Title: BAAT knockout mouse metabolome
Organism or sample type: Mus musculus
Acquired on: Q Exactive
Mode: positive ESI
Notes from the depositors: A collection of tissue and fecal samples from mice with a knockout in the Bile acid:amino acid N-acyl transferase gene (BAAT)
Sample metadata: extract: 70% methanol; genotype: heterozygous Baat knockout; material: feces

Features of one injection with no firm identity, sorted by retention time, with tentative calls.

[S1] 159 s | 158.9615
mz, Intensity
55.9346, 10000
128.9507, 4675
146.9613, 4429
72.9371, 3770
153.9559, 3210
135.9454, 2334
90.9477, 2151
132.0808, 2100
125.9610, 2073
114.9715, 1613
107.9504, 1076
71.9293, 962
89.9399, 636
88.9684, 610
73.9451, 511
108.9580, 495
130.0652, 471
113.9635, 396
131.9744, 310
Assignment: Likely inorganic or metal-containing ion. (p = 0.80)

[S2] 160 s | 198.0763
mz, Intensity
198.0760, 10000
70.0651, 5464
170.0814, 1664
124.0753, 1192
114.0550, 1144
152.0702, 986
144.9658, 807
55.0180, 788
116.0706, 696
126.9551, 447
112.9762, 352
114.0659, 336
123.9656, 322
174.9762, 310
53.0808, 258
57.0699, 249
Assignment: Tentatively Succinyl-L-proline, O=C(O)CCC(=O)N1CCCC1C(=O)O (C9H13NO5, [M+H-H2O]+). Likely class: Carboxylic acids and derivatives. (p = 0.64).
Peaks:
- m/z 55.0180 C3H3O+ (C6H9NO3 lost)
- m/z 57.0699 C4H9+ (C5H3NO4 lost)
- m/z 70.0651 C4H8N+ (C5H4O4 lost)
- m/z 114.0550 C5H8NO2+ (C4H4O2 lost)
- m/z 116.0706 C5H10NO2+ (C4H2O2 lost)
- m/z 124.0753 C7H10NO+ (C2H2O3 lost)
- m/z 152.0702 C8H10NO2+ (CH2O2 lost)
- m/z 170.0814 C8H12NO3+ (CO lost)
- m/z 198.0760 C9H12NO4+ precursor
Candidates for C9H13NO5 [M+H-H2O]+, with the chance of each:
- Succinyl-L-proline, O=C(O)CCC(=O)N1CCCC1C(=O)O (0.64)
- something else (0.36)

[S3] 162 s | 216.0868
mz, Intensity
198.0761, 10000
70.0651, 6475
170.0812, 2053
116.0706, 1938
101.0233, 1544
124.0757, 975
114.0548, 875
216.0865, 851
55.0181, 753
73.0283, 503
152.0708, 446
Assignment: [M+H]+ of C9H13NO5, probably Succinyl-L-proline, O=C(O)CCC(=O)N1CCCC1C(=O)O. Likely class: Carboxylic acids and derivatives. (p = 0.78).
Peaks:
- m/z 55.0181 C3H3O+ (C6H11NO4 lost)
- m/z 70.0651 C4H8N+ pyrrolinium (proline/pyrrolidine immonium)
- m/z 73.0283 C3H5O2+ (C6H9NO3 lost)
- m/z 101.0233 C4H5O3+ (*C(=O)CCC(=O)O)
- m/z 114.0548 C5H8NO2+ (*N1CCCC1C(=O)O)
- m/z 116.0706 C5H10NO2+ (*N1CCCC1C(=O)O)
- m/z 124.0757 C7H10NO+ (C2H4O4 lost)
- m/z 152.0708 C8H10NO2+ (CH2O2 + H2O lost)
- m/z 170.0812 C8H12NO3+ (CH2O2 lost)
- m/z 198.0761 C9H12NO4+ (H2O lost)
- m/z 216.0865 C9H14NO5+ precursor
Candidates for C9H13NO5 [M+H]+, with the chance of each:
- Succinyl-L-proline, O=C(O)CCC(=O)N1CCCC1C(=O)O (0.78)
- something else (0.22)
